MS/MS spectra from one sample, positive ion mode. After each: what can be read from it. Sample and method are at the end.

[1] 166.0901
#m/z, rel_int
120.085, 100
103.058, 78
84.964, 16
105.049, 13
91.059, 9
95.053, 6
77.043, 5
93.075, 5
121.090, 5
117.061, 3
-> Precursor loses CH2O2 to 120.085. Candidate ion formulas, none certain: C6H16NO2S+, score 0.64. Top candidate: [M+H]+ of C6H15NO2S. Assuming C6H16NO2S+: peaks explained: 120.085 C5H14NS+, 103.058 C5H11S+, 91.059 C4H11S+, 77.043 C3H9S+. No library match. Retention time: 83 s.

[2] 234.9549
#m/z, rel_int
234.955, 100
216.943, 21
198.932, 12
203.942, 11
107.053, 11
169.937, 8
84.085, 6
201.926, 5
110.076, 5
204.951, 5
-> Likely inorganic or metal-containing ion. Confidence 0.80. Retention time: 89 s.

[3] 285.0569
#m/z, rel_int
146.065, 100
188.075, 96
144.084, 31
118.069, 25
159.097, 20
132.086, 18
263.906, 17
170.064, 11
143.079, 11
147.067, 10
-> The ion is C11H13N2O5S+. Some main peaks are unassigned, so the spectrum may be mixed. Retention time: 65 s.

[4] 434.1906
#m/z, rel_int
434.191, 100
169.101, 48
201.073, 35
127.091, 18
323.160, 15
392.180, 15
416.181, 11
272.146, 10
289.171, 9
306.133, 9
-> Ion C17H32N5O4S2+, likely [M+H]+ of C17H31N5O4S2; structure open. Likely class: Carboxylic acids and derivatives. Confidence 0.85. Retention time: 55 s.
Peak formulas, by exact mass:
- 434.191 = C17H32N5O4S2+ precursor
- 416.181 = C17H30N5O3S2+
- 392.180 = C15H30N5O3S2+
- 323.160 = C12H27N4O2S2+
- 306.133 = C12H24N3O2S2+
- 289.171 = C12H25N4O2S+
- 272.146 = C12H22N3O2S+
- 169.101 = C13H13+

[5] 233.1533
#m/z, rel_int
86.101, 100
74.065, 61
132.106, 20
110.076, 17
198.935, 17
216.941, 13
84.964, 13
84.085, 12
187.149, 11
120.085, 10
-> Precursor loses CH2O2 to 187.149. Formula: undetermined. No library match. Retention time: 58 s.

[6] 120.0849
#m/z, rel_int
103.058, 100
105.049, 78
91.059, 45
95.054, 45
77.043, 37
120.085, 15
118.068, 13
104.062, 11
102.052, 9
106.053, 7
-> Best ion formula, uncertain: C5H14NS+. The call may need more than this one scan. Confidence 0.79. Retention time: 52 s.
Peak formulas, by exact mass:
- 120.085 = C5H14NS+ precursor
- 103.058 = C5H11S+
- 91.059 = C4H11S+
- 77.043 = C3H9S+

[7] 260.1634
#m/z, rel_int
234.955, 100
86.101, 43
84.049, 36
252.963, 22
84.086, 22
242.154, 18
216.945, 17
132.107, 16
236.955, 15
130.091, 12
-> Best ion formula, uncertain: C11H22N3O4+. A better scan would help confirm this. Some main peaks are unassigned, so the spectrum may be mixed. Retention time: 63 s.

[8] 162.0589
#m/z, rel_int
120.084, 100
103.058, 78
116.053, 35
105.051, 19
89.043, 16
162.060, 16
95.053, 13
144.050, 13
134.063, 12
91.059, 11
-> Ion C6H12NO2S+, likely [M+H]+ of C6H11NO2S; structure open. A better scan would help confirm this. Confidence 0.80. Retention time: 51 s.
Peak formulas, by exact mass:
- 162.060 = C6H12NO2S+ precursor
- 134.063 = C5H12NOS+
- 116.053 = C5H10NS+
- 103.058 = C5H11S+
- 91.059 = C4H11S+
- 89.043 = C4H9S+

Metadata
Organism: Mus musculus
Acquired on: impact
Study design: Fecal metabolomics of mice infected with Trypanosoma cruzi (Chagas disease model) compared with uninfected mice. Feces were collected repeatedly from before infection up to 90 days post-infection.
Infection phase: post
Extract: 50% methanol
Time: day 28 post-infection
Material: feces
Health: Chagas disease (infected)
Latitude and longitude as deposited: 32.84 N, 117.26 W
Treatment: Trypanosoma cruzi infection (CL+Luc)
Method: LC-MS C18 positive ESI, maXis Impact
